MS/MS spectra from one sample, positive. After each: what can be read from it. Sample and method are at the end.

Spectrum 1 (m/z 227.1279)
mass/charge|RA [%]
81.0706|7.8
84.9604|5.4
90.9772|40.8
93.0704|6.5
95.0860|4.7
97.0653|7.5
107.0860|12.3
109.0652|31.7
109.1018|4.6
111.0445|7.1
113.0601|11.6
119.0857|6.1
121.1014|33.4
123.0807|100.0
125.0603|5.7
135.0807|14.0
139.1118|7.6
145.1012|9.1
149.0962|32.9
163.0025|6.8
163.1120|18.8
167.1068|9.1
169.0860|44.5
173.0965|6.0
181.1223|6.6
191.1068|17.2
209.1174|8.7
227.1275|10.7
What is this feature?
Ion C12H19O4+, likely [M+H]+ of C12H18O4; structure open. Confidence 0.83. tR 5.5 min.
Assigned peaks: 81.0706 C6H9+ | 93.0704 C7H9+ | 95.0860 C7H11+ | 97.0653 C6H9O+ | 107.0860 C8H11+ | 109.0652 C7H9O+ | 109.1018 C8H13+ | 111.0445 C6H7O2+ | 113.0601 C6H9O2+ | 119.0857 C9H11+ | 121.1014 C9H13+ | 125.0603 C7H9O2+ | 135.0807 C9H11O+ loss of C3H8O3 | 139.1118 C9H15O+ loss of C3H4O3 | 145.1012 C11H13+ loss of CH6O4 | 149.0962 C10H13O+ loss of C2H6O3 | 163.1120 C11H15O+ loss of CH2O2 + H2O | 167.1068 C10H15O2+ loss of C2H4O2 | 169.0860 C9H13O3+ loss of C3H6O | 173.0965 C12H13O+ loss of 3 H2O | 181.1223 C11H17O2+ loss of CH2O2 | 191.1068 C12H15O2+ loss of 2 H2O | 209.1174 C12H17O3+ loss of H2O | 227.1275 C12H19O4+ precursor

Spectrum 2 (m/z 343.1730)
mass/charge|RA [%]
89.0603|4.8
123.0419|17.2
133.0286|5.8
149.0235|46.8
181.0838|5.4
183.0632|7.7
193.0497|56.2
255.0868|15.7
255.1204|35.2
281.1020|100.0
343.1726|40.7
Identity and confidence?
Tentative composition C15H28NaO7+. Another ion of the same compound would help confirm this. tR 5.3 min.

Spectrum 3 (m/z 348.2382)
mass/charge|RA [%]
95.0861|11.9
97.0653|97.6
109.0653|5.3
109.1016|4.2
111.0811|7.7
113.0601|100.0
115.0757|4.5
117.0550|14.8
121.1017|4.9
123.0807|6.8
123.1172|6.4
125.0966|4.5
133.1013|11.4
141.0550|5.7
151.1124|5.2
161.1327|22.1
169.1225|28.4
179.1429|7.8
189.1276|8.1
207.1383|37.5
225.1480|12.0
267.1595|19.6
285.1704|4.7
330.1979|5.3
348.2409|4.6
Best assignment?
Ion C17H34NO6+, likely [M+NH4]+ of C17H30O6; structure open. Confidence 0.77. tR 5.3 min.
Assigned peaks: 95.0861 C7H11+ | 97.0653 C6H9O+ | 109.0653 C7H9O+ | 109.1016 C8H13+ | 111.0811 C7H11O+ | 113.0601 C6H9O2+ | 115.0757 C6H11O2+ | 117.0550 C5H9O3+ | 121.1017 C9H13+ | 123.1172 C9H15+ | 125.0966 C8H13O+ | 133.1013 C10H13+ | 141.0550 C7H9O3+ | 151.1124 C10H15O+ | 161.1327 C12H17+ | 169.1225 C10H17O2+ | 179.1429 C12H19O+ | 189.1276 C13H17O+ | 267.1595 C15H23O4+ loss of C2H11NO2 | 285.1704 C15H25O5+ loss of C2H9NO | 348.2409 C17H34NO6+ precursor

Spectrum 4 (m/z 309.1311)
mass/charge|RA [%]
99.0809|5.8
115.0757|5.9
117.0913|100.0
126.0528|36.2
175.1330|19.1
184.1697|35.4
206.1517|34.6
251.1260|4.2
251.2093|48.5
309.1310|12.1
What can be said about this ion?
Tentative composition C14H22NaO6+. tR 5.5 min.

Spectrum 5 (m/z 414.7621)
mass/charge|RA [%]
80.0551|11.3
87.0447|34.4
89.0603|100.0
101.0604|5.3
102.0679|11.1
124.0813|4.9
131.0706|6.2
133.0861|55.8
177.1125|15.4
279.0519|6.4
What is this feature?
By mass alone: 133.0861 C6H13O3+, 131.0706 C6H11O3+, 101.0604 C5H9O2+, 89.0603 C4H9O2+, 87.0447 C4H7O2+. Possible markers: 133.0861 (polyethylene glycol unit), 89.0603 (polyethylene glycol unit). No formula scored well. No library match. tR 5.2 min.

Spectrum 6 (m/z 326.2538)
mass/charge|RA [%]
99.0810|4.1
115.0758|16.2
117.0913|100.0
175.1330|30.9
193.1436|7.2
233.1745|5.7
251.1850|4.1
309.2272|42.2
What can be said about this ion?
Tentatively PPG (5), CC(O)COC(C)COC(C)COC(C)COC(C)CO or a related isomer (C15H32O6, [M+NH4]+). Likely class: Organooxygen compounds. Confidence 0.57. tR 5.4 min.
Possible structures for C15H32O6 [M+NH4]+ (probability): 33% PPG (5), CC(O)COC(C)COC(C)COC(C)COC(C)CO | 22% OCCCOCCCOCCCOCCCOCCCO | 6% CC(O)COCC(C)OCC(C)OCC(C)OCC(C)O (in silico) | 4% CC(O)COC(C)COCC(C)OCC(C)OCC(C)O | 3% CC(O)COCC(C)OC(C)COCC(C)OC(C)CO | 32% other
Assigned peaks: 99.0810 C6H11O+ | 115.0758 C6H11O2+ | 117.0913 C6H13O2+ | 175.1330 C9H19O3+ | 193.1436 C9H21O4+ | 233.1745 C12H25O4+ loss of C3H11NO2 | 309.2272 C15H33O6+ loss of NH3

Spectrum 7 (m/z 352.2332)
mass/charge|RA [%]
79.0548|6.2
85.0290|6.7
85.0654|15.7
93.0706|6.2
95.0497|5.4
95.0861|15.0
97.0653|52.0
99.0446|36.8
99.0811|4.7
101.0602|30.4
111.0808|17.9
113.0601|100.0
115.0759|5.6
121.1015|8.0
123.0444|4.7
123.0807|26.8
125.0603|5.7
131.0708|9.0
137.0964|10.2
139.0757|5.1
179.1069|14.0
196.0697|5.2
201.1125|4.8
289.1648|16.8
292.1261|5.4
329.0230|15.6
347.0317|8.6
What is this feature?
Ion C16H34NO7+, likely [M+NH4]+ of C16H30O7; structure open. Confidence 0.82. tR 5.3 min.
Assigned peaks: 79.0548 C6H7+ | 85.0290 C4H5O2+ | 85.0654 C5H9O+ | 93.0706 C7H9+ | 95.0497 C6H7O+ | 95.0861 C7H11+ | 97.0653 C6H9O+ | 99.0446 C5H7O2+ | 99.0811 C6H11O+ | 101.0602 C5H9O2+ | 111.0808 C7H11O+ | 113.0601 C6H9O2+ | 115.0759 C6H11O2+ | 121.1015 C9H13+ | 123.0444 C7H7O2+ | 125.0603 C7H9O2+ | 131.0708 C6H11O3+ | 137.0964 C9H13O+ | 139.0757 C8H11O2+ | 179.1069 C11H15O2+ | 289.1648 C14H25O6+ loss of C2H9NO

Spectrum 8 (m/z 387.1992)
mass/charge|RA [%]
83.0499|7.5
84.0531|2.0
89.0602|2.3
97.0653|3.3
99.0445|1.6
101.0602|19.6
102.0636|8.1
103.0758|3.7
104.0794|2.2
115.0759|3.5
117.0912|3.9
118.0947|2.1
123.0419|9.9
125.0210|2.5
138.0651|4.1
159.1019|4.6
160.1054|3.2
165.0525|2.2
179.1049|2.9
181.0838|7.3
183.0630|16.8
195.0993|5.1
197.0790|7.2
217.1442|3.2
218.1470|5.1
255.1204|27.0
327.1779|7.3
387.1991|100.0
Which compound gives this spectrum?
By mass alone: 159.1019 C8H15O3+, 117.0912 C6H13O2+, 115.0759 C6H11O2+, 103.0758 C5H11O2+, 101.0602 C5H9O2+, 99.0445 C5H7O2+, 97.0653 C6H9O+, 89.0602 C4H9O2+, 83.0499 C5H7O+. Formula candidates: C17H32NaO8+ 0.08. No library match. tR 5.3 min.

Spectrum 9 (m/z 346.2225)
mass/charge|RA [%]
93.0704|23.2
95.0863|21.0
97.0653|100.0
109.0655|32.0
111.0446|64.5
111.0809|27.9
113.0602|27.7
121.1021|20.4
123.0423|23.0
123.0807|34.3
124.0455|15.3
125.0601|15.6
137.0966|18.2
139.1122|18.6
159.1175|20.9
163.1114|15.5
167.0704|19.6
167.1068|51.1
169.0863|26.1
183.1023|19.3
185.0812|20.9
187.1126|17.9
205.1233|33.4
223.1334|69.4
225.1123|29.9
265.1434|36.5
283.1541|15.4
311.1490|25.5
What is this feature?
Ion C17H32NO6+, likely [M+NH4]+ of C17H28O6; structure open. Confidence 0.82. tR 5.1 min.
Assigned peaks: 93.0704 C7H9+ | 95.0863 C7H11+ | 97.0653 C6H9O+ | 109.0655 C7H9O+ | 111.0446 C6H7O2+ | 111.0809 C7H11O+ | 113.0602 C6H9O2+ | 121.1021 C9H13+ | 125.0601 C7H9O2+ | 137.0966 C9H13O+ | 139.1122 C9H15O+ | 159.1175 C12H15+ | 163.1114 C11H15O+ | 167.0704 C9H11O3+ | 167.1068 C10H15O2+ | 169.0863 C9H13O3+ | 183.1023 C10H15O3+ | 185.0812 C9H13O4+ | 187.1126 C13H15O+ | 265.1434 C15H21O4+ loss of C2H11NO2 | 283.1541 C15H23O5+ loss of C2H9NO

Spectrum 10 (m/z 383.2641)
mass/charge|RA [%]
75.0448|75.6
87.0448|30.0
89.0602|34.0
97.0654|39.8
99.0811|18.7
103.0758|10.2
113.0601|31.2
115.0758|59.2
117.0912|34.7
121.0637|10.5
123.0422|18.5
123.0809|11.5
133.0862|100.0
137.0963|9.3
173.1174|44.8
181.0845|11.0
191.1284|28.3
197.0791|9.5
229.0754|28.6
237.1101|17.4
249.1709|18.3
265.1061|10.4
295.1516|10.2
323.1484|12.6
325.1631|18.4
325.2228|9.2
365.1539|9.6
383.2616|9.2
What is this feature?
Ion C18H39O8+, likely [M+H]+ of C18H38O8; structure open. Likely class: Organooxygen compounds. Confidence 0.90. tR 5.2 min.
Assigned peaks: 75.0448 C3H7O2+ | 87.0448 C4H7O2+ | 89.0602 C4H9O2+ | 97.0654 C6H9O+ | 99.0811 C6H11O+ | 103.0758 C5H11O2+ | 113.0601 C6H9O2+ | 115.0758 C6H11O2+ | 117.0912 C6H13O2+ | 133.0862 C6H13O3+ | 137.0963 C9H13O+ | 173.1174 C9H17O3+ | 191.1284 C9H19O4+ | 249.1709 C12H25O5+ | 325.2228 C15H33O7+ loss of C3H6O | 383.2616 C18H39O8+ precursor

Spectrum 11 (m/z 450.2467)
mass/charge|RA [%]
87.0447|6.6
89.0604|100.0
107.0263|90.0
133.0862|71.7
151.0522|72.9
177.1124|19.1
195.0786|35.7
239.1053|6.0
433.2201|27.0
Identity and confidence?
Likely OCCOCCOCCOCCOCCOCCOCCOCCOCCCl (C18H37ClO9, [M+NH4]+). Likely class: Organooxygen compounds. Confidence 0.77. tR 5.2 min.
Possible structures for C18H37ClO9 [M+NH4]+ (probability): 77% OCCOCCOCCOCCOCCOCCOCCOCCOCCCl | 23% other
Assigned peaks: 87.0447 C4H7O2+ | 89.0604 C4H9O2+ (*CCOCCO) | 107.0263 C4H8ClO+ (*CCOCCCl) | 133.0862 C6H13O3+ (*CCOCCOCCO) | 151.0522 C6H12ClO2+ (*CCOCCOCCCl) | 177.1124 C8H17O4+ (*CCOCCOCCOCCO) | 195.0786 C8H16ClO3+ (*CCOCCOCCOCCCl) | 239.1053 C10H20ClO4+ (*CCOCCOCCOCCOCCCl) | 433.2201 C18H38ClO9+ loss of NH3

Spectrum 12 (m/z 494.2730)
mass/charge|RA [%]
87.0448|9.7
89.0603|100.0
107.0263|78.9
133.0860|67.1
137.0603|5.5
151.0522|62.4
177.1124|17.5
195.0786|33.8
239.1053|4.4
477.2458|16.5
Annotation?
Tentatively OCCOCCOCCOCCOCCOCCOCCOCCOCCOCCCl (C20H41ClO10, [M+NH4]+). Likely class: Organooxygen compounds. Confidence 0.67. tR 5.4 min.
Possible structures for C20H41ClO10 [M+NH4]+ (probability): 67% OCCOCCOCCOCCOCCOCCOCCOCCOCCOCCCl | 33% other
Assigned peaks: 87.0448 C4H7O2+ | 89.0603 C4H9O2+ | 107.0263 C4H8ClO+ | 133.0860 C6H13O3+ | 137.0603 C8H9O2+ | 151.0522 C6H12ClO2+ | 177.1124 C8H17O4+ | 195.0786 C8H16ClO3+ | 239.1053 C10H20ClO4+ | 477.2458 C20H42ClO10+ loss of NH3

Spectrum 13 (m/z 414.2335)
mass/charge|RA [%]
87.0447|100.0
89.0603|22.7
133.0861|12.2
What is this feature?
Formula candidates: C17H36NO10+ 0.86. If right, neutral C17H32O10, [M+NH4]+. If C17H36NO10+: assigned ions: 133.0861 C6H13O3+, 89.0603 C4H9O2+, 87.0447 C4H7O2+. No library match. tR 5.2 min.

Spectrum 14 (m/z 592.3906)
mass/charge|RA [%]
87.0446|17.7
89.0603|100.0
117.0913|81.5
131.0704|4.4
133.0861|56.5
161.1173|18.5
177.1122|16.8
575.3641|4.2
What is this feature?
Tentatively CCOCCOCCOCCOCCOCCOCCOCCOCCOCCOCCOCCOCCO (C26H54O13, [M+NH4]+). Likely class: Organooxygen compounds. Confidence 0.60. tR 5.4 min.
Possible structures for C26H54O13 [M+NH4]+ (probability): 60% CCOCCOCCOCCOCCOCCOCCOCCOCCOCCOCCOCCOCCO | 40% other
Assigned peaks: 87.0446 C4H7O2+ | 89.0603 C4H9O2+ | 117.0913 C6H13O2+ | 131.0704 C6H11O3+ | 133.0861 C6H13O3+ | 161.1173 C8H17O3+ | 177.1122 C8H17O4+ | 575.3641 C26H55O13+ loss of NH3

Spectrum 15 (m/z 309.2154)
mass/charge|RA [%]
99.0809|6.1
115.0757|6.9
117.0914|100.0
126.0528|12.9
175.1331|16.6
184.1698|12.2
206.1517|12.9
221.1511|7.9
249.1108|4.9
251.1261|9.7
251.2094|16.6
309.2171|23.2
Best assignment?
Tentatively carboxymethyl-dimethyl-[3-(octanoylamino)propyl]azanium, CCCCCCCC(=O)NCCC[N+](C)(C)CC(=O)[O-] (C15H30N2O3, [M+Na]+). Confidence 0.59. tR 5.5 min.
Possible structures for C15H30N2O3 [M+Na]+ (probability): 59% carboxymethyl-dimethyl-[3-(octanoylamino)propyl]azanium, CCCCCCCC(=O)NCCC[N+](C)(C)CC(=O)[O-] | 41% other
Assigned peaks: 99.0809 C6H11O+ | 115.0757 C6H11O2+ | 117.0914 C6H13O2+ | 126.0528 C4H9NNaO2+ | 175.1331 C9H19O3+ | 184.1698 C11H22NO+ | 206.1517 C11H21NNaO+ | 221.1511 C12H22NaO2+ loss of C3H8N2O | 251.2094 C13H28N2NaO+ loss of C2H2O2 | 309.2171 C15H30N2NaO3+ precursor

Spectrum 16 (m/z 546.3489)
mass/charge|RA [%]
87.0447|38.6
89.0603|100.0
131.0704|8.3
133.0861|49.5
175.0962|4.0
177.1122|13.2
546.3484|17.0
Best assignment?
Ion C24H52NO12+, likely [M+NH4]+ of C24H48O12; structure open. Likely class: Organooxygen compounds. Confidence 0.88. tR 5.2 min.
Possible structures (probability): 32% C=COCCOCCOCCOCCOCCOCCOCCOCCOCCOCCOCCO as [M+NH4]+ | 7% C1COCCOCCOCCOCCOCCOCCOCCOCCOCCOCCOCCO1 as [M+NH4]+ | 5% NCCOCCOCCOCCOCCOCCOCCOCCOCCOCCOCCOCCO as [M+H]+ | 3% C=CCOCC(O)COCCOCCOCCOCCOCCOCCOCCOCCOCCO as [M+NH4]+ (in silico) | 53% other
Assigned peaks: 87.0447 C4H7O2+ | 89.0603 C4H9O2+ | 131.0704 C6H11O3+ | 133.0861 C6H13O3+ | 175.0962 C8H15O4+ | 177.1122 C8H17O4+ | 546.3484 C24H52NO12+ precursor

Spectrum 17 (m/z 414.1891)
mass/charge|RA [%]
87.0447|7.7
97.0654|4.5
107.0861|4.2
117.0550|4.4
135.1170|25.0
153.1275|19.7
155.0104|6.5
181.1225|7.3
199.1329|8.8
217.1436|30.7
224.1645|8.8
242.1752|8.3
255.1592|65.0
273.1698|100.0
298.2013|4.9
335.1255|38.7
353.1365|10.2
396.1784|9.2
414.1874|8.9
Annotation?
Neutral losses: C2H8NO4P to 273.1698. Formula candidates: C16H33NO9P+ 0.66; C21H29NNaO6+ 0.32. If right, neutral C16H32NO9P, [M+H]+. If C16H33NO9P+: fragment formulas: 396.1784 C16H31NO8P+, 353.1365 C14H26O8P+, 335.1255 C14H24O7P+, 273.1698 C14H25O5+, 255.1592 C14H23O4+, 242.1752 C13H24NO3+, 224.1645 C13H22NO2+, 217.1436 C11H21O4+, 199.1329 C11H19O3+, 181.1225 C11H17O2+, 155.0104 C3H8O5P+, 153.1275 C10H17O+, 135.1170 C10H15+, 117.0550 C5H9O3+, 107.0861 C8H11+, 97.0654 C6H9O+, 87.0447 C4H7O2+. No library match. tR 5.3 min.

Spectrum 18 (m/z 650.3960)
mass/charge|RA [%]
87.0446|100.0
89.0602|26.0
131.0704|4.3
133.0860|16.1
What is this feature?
Likely CC(=O)OCCOCCOCCOCCOCCOCCOCCOCCOCCOCCOCCOCCOCCO (C28H56O15, [M+NH4]+). Likely class: Carboxylic acids and derivatives. Confidence 0.75. tR 5.4 min.
Possible structures for C28H56O15 [M+NH4]+ (probability): 75% CC(=O)OCCOCCOCCOCCOCCOCCOCCOCCOCCOCCOCCOCCOCCO | 25% other
Assigned peaks: 87.0446 C4H7O2+ | 89.0602 C4H9O2+ | 131.0704 C6H11O3+ | 133.0860 C6H13O3+

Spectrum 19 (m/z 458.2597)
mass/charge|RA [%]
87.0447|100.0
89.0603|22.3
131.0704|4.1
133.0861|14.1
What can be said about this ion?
Ion C19H40NO11+, likely [M+NH4]+ of C19H36O11; structure open. Likely class: Carboxylic acids and derivatives. Confidence 0.82. tR 5.4 min.
Assigned peaks: 87.0447 C4H7O2+ | 89.0603 C4H9O2+ | 131.0704 C6H11O3+ | 133.0861 C6H13O3+

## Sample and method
Instrument: Q Exactive
Run type: blank
Title: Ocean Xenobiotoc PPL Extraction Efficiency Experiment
